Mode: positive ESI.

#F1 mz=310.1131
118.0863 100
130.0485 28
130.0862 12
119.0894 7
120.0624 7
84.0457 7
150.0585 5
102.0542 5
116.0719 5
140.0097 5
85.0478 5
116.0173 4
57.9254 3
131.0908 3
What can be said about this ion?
Ion formula probably C11H20NO9+. Confidence 0.57. Elutes at 0.4 min.

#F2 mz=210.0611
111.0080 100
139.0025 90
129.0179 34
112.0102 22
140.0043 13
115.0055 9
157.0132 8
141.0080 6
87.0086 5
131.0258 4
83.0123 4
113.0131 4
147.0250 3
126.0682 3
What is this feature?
[M+NH4]+ of C6H8O7, probably Citric acid, O=C(O)CC(O)(CC(=O)O)C(=O)O. Likely class: Carboxylic acids and derivatives. Confidence 0.78. Elutes at 0.5 min.
Chance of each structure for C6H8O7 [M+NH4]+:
- Citric acid, O=C(O)CC(O)(CC(=O)O)C(=O)O 0.78
- other 0.22

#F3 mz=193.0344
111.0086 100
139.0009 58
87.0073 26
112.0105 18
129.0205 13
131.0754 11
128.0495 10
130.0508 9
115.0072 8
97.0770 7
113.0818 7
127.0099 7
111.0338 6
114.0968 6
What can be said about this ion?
Tentatively Citric acid, O=C(O)CC(O)(CC(=O)O)C(=O)O (C6H8O7, [M+H]+). This scan alone may not settle the call. Confidence 0.51. Elutes at 0.5 min.
Chance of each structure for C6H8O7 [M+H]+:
- Citric acid, O=C(O)CC(O)(CC(=O)O)C(=O)O 0.51
- O=C(O)C(=O)C(=O)C(O)C(O)CO 0.03
- other 0.46

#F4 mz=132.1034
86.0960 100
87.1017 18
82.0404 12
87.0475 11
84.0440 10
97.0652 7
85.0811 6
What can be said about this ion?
By mass alone: 86.0960 C5H12N+. Possible markers: 86.0960 (leucine or isoleucine immonium). Elutes at 0.5 min.

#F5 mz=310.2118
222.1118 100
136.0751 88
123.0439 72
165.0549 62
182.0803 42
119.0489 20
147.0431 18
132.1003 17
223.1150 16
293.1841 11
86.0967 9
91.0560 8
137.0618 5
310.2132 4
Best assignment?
Ion formula probably C16H28N3O3+. Confidence 0.66. Elutes at 0.6 min.
Chance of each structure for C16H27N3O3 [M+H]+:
- NCCCNCCCCNC(=O)CCc1ccc(O)c(O)c1 0.38
- NCCCCNCCCNC(=O)CCc1ccc(O)c(O)c1 0.13
- other 0.49

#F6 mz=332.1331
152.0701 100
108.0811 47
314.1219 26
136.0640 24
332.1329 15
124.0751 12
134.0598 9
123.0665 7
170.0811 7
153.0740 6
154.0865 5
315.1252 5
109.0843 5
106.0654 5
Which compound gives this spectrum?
[M+H]+ of C14H21NO8; a weak lead is Pyridoxine + O-Hex, Cc1ncc(COC2OC(CO)C(O)C(O)C2O)c(CO)c1O or something close to it. Likely class: Pyridines and derivatives. Confidence 0.65. Elutes at 0.6 min.
Chance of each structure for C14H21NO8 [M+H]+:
- Pyridoxine + O-Hex, Cc1ncc(COC2OC(CO)C(O)C(O)C2O)c(CO)c1O 0.23
- Cc1ncc(COCC2OC(O)C(O)C(O)C2O)c(CO)c1O 0.06
- Cc1ncc(COC2(CO)OC(CO)C(O)C2O)c(CO)c1O 0.04
- other 0.67

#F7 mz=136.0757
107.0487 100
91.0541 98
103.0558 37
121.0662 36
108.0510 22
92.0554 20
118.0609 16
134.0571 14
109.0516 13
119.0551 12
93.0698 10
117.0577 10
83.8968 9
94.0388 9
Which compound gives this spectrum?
Composition C8H10NO+; not identified further. This scan alone may not settle the call. Confidence 0.98. Elutes at 0.7 min.

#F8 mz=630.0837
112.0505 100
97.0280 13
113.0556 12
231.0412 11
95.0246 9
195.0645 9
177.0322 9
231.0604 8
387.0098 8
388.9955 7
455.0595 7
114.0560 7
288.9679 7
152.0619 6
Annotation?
Ion C18H26N5O16P2+, likely [M+H]+ of C18H25N5O16P2; structure open. Likely class: Pyrimidine nucleotides. Confidence 0.74. Elutes at 0.8 min.
Chance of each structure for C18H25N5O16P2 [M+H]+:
- Nc1ccn(C2OC(COP(=O)(O)OP(=O)(O)OCC3OC(n4ccc(=O)[nH]c4=O)C(O)C3O)C(O)C2O)c(=O)n1 0.43
- Nc1ccn(C2OC(COP(=O)(O)OC3C(COP(=O)(O)O)OC(n4ccc(=O)[nH]c4=O)C3O)C(O)C2O)c(=O)n1 0.06
- Nc1ccn(C2OC(COP(=O)(O)O)C(OP(=O)(O)OCC3OC(n4ccc(=O)[nH]c4=O)C(O)C3O)C2O)c(=O)n1 0.05
- Nc1ccn(C2OC(COP(=O)(O)OC3C(O)C(COP(=O)(O)O)OC3n3ccc(=O)[nH]c3=O)C(O)C2O)c(=O)n1 0.04
- Nc1ccn(C2OC(COP(=O)(O)O)C(O)C2OP(=O)(O)OCC2OC(n3ccc(=O)[nH]c3=O)C(O)C2O)c(=O)n1 0.04
- other 0.38

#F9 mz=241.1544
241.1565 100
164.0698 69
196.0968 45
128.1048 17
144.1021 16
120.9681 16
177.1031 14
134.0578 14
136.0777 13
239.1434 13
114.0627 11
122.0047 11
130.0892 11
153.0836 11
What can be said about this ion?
Ion formula probably C12H21N2O3+. Elutes at 0.9 min.

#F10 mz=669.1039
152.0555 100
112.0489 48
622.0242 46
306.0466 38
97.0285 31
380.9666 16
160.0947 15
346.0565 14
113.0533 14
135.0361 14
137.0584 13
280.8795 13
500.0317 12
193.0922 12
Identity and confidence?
Ion formula probably C19H27N8O15P2+. Confidence 0.58. Elutes at 1.0 min.
Chance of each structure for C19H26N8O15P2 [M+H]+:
- Nc1ccn(C2OC(CO)C(O)C2OP(=O)(O)OCC2OC(n3cnc4c(=O)[nH]c(N)nc43)C(O)C2OP(=O)(O)O)c(=O)n1 0.05
- Nc1ccn(C2OC(COP(=O)(O)OC3C(O)C(COP(=O)(O)O)OC3n3cnc4c(=O)[nH]c(N)nc43)C(O)C2O)c(=O)n1 0.05
- Nc1ccn(C2OC(COP(=O)(O)O)C(OP(=O)(O)OCC3OC(n4cnc5c(=O)[nH]c(N)nc54)C(O)C3O)C2O)c(=O)n1 0.05
- Nc1ccn(C2OC(COP(=O)(O)OC3C(COP(=O)(O)O)OC(n4cnc5c(O)nc(N)nc54)C3O)C(O)C2O)c(=O)n1 0.04
- other 0.81

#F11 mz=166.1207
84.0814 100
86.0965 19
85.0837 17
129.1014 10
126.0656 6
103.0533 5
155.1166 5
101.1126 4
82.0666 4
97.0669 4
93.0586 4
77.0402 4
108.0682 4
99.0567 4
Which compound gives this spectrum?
By mass alone: 86.0965 C5H12N+, 84.0814 C5H10N+. Possible markers: 86.0965 (leucine or isoleucine immonium), 84.0814 (lysine or pipecolate immonium). Elutes at 1.2 min.

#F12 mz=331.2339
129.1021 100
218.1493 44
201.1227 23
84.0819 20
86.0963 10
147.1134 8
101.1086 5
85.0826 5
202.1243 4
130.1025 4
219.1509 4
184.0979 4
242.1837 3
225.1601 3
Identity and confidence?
[M+H]+ of C15H30N4O4; a weak lead is Lys-Leu-Ala, CC(C)CC(NC(=O)C(N)CCCCN)C(=O)NC(C)C(=O)O or something close to it. Confidence 0.51. Elutes at 1.2 min.

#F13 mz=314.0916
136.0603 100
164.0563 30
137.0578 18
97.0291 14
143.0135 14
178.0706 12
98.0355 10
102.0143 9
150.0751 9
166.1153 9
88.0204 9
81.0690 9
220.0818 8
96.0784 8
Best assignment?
Tentatively 5'-Deoxy-5'-(methylsulfinyl)adenosine, C[S+]([O-])CC1OC(n2cnc3c(N)ncnc32)C(O)C1O (C11H15N5O4S, [M+H]+). Confidence 0.54. Elutes at 1.3 min.
Chance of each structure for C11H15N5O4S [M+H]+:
- 5'-Deoxy-5'-(methylsulfinyl)adenosine, C[S+]([O-])CC1OC(n2cnc3c(N)ncnc32)C(O)C1O 0.54
- other 0.46

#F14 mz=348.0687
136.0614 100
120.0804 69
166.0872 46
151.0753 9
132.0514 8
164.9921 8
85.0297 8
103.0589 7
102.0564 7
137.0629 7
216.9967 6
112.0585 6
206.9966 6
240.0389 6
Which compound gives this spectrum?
[M+H]+ of C10H14N5O7P; a weak lead is 3'-AMP, Nc1ncnc2c1ncn2C1OC(CO)C(OP(=O)(O)O)C1O or something close to it. Confidence 0.70. Elutes at 1.3 min.
Chance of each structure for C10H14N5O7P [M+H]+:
- N=C1N=CN=C2C1N=CN2C1OC(CO)C(O)C1OP(=O)(O)O 0.19
- 3'-AMP, Nc1ncnc2c1ncn2C1OC(CO)C(OP(=O)(O)O)C1O 0.16
- Nc1ncnc2c1ncn2C1OC(CO)C2OP(O)(O)(O)OC21 0.03
- other 0.62

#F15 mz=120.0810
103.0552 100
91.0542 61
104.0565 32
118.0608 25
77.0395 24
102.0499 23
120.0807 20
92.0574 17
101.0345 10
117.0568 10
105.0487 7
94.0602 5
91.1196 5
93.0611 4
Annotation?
Ion formula probably C8H10N+. May be an in-source fragment. Confidence 0.87. Elutes at 1.4 min.

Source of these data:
Sample origin: Solanum tuberosum
Instrument: maXis Impact
Flesh color: Purple
Strain: All Blue
Method: C18 reversed-phase, positive polarity, maXis Impact
Material: potato tuber
Treatment: Microwaved
Study: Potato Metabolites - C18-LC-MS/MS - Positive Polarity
Tags: Potato metabolites
